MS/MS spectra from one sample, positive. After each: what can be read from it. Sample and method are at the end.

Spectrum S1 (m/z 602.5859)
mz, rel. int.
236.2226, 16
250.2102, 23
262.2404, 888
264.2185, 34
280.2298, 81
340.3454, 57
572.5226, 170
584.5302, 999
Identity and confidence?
Ion formula C40H76NO2+; adduct and structure open. This scan alone may not settle the call. Some main peaks are unassigned, so the spectrum may be mixed. Retention 1419 s.

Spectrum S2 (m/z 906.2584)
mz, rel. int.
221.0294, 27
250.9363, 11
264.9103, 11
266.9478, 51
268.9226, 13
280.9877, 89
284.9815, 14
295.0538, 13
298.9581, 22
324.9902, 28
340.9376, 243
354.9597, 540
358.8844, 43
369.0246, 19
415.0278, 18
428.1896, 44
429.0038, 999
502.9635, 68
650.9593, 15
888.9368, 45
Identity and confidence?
Reads as siloxane background ion. This scan alone may not settle the call. Retention 1449 s.

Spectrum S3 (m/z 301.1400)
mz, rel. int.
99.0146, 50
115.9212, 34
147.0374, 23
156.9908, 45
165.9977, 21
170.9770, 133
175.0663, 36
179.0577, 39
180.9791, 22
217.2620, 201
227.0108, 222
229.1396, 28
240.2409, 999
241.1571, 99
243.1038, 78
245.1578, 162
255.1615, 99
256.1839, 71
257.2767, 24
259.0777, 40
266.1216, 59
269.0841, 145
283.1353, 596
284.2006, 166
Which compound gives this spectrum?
Ion formula C16H22NaO4+; adduct and structure open. This ion alone may not settle the call. Retention 1420 s.

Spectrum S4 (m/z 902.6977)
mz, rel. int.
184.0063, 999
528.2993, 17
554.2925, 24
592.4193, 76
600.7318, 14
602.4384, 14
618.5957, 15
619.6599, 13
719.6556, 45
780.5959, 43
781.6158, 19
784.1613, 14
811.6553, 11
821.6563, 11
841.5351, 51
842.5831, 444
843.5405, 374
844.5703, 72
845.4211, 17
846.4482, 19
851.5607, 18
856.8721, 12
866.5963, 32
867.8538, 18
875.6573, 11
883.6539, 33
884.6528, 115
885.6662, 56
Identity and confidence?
Best ion formula, uncertain: C54H97NO7P+. This scan alone may not settle the call. Retention 1417 s.

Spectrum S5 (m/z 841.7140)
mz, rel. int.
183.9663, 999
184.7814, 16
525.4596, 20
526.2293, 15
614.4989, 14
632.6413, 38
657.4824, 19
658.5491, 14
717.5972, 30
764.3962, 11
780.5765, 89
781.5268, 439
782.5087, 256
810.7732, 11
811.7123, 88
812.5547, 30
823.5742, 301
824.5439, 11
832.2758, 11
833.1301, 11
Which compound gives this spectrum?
Ion formula C49H98N2O6P+; adduct and structure open. This scan alone may not settle the call. Retention 1450 s.

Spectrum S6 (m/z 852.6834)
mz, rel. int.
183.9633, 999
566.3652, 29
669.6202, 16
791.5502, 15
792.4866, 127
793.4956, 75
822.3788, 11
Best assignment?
Ion C50H95NO7P+, likely [M+H]+ of C50H94NO7P; structure open. This scan alone may not settle the call. Retention 1435 s.
Assigned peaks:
- 183.9633: C2H3NO7P+

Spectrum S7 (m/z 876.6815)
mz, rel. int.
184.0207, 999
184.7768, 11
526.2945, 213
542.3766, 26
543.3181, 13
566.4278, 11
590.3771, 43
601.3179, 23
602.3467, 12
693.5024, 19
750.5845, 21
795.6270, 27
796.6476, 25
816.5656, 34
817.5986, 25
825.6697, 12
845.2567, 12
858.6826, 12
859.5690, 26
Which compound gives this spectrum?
Best ion formula, uncertain: C52H95NO7P+. This scan alone may not settle the call. Some main peaks are unassigned, so the spectrum may be mixed. Retention 1424 s.

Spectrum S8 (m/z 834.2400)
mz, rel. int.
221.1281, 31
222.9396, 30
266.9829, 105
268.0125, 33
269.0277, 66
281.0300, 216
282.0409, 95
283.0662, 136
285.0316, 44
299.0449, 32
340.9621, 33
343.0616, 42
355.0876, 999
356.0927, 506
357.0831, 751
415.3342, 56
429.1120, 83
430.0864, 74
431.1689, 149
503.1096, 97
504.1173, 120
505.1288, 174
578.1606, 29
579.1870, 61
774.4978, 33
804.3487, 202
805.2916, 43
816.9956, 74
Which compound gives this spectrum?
Reads as siloxane background ion. This scan alone may not settle the call. Retention 1412 s.

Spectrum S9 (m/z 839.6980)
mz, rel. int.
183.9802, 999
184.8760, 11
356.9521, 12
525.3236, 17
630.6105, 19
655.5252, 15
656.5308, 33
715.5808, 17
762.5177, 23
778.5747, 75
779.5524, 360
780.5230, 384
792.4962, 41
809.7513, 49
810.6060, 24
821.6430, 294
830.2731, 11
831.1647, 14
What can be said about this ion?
Best ion formula, uncertain: C49H96N2O6P+. This scan alone may not settle the call. Some main peaks are unassigned, so the spectrum may be mixed. Retention 1402 s.

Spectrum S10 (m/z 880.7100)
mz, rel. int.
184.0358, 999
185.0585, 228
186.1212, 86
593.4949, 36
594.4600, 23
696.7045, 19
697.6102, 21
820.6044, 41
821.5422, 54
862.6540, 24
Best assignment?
Best ion formula, uncertain: C52H99NO7P+. This scan alone may not settle the call. Retention 1433 s.

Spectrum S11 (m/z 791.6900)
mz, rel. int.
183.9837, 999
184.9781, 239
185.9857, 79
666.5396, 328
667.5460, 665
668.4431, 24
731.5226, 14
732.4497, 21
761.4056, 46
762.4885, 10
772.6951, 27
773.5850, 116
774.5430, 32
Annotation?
Best ion formula, uncertain: C45H94N2O6P+. What was isolated is the M+2 isotope of that ion. Retention 1420 s.

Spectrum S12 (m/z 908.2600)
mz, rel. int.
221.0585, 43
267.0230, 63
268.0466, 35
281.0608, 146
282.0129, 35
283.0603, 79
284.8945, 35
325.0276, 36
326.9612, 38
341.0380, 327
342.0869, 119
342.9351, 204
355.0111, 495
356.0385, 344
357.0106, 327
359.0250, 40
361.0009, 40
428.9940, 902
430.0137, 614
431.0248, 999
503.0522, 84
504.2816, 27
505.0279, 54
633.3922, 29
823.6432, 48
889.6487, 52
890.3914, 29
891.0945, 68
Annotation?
Reads as siloxane background ion. This scan alone may not settle the call. Retention 1449 s.

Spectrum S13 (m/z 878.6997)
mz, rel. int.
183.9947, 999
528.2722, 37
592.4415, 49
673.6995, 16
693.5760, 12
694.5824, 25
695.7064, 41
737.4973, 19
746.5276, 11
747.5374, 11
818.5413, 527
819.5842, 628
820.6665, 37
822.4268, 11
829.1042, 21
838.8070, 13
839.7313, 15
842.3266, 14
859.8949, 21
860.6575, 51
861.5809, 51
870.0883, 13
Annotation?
Best ion formula, uncertain: C52H97NO7P+. This scan alone may not settle the call. Retention 1445 s.

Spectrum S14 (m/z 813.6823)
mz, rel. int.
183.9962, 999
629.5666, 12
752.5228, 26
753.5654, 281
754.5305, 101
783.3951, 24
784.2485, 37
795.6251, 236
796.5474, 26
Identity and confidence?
Best ion formula, uncertain: C47H94N2O6P+. This scan alone may not settle the call. Retention 1422 s.

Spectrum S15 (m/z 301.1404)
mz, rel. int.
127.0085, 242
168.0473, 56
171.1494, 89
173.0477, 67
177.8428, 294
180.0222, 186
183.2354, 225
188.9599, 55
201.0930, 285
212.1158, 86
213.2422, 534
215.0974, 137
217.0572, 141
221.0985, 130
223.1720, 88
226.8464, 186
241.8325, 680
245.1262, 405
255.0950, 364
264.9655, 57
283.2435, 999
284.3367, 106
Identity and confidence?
Ion formula C16H22NaO4+; adduct and structure open. This ion alone may not settle the call. Retention 1447 s.

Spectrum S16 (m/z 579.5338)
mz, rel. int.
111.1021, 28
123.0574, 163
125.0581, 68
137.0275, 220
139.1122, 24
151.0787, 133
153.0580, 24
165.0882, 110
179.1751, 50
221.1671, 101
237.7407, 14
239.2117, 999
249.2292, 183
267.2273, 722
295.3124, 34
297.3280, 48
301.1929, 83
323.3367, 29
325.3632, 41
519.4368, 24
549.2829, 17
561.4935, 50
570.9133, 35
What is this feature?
Ion formula C37H71O4+; adduct and structure open. This scan alone may not settle the call. Retention 1447 s.

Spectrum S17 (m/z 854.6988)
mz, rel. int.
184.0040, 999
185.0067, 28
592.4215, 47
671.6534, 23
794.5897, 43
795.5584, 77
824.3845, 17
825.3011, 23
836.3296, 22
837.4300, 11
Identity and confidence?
Best ion formula, uncertain: C50H97NO7P+. This scan alone may not settle the call. Retention 1444 s.

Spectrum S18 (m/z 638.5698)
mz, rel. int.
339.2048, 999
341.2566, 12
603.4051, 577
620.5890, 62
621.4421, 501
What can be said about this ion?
Best ion formula, uncertain: C39H76NO5+. This scan alone may not settle the call. Some main peaks are unassigned, so the spectrum may be mixed. Retention 1399 s.

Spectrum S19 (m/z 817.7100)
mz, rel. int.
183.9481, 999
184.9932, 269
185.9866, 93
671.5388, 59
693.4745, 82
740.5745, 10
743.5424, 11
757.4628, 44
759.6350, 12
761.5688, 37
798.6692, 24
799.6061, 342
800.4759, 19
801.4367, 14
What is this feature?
Best ion formula, uncertain: C47H98N2O6P+. This scan alone may not settle the call. Some main peaks are unassigned, so the spectrum may be mixed. Retention 1448 s.

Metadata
Organism: Homo sapiens
Instrument: LTQ Velos ETD
This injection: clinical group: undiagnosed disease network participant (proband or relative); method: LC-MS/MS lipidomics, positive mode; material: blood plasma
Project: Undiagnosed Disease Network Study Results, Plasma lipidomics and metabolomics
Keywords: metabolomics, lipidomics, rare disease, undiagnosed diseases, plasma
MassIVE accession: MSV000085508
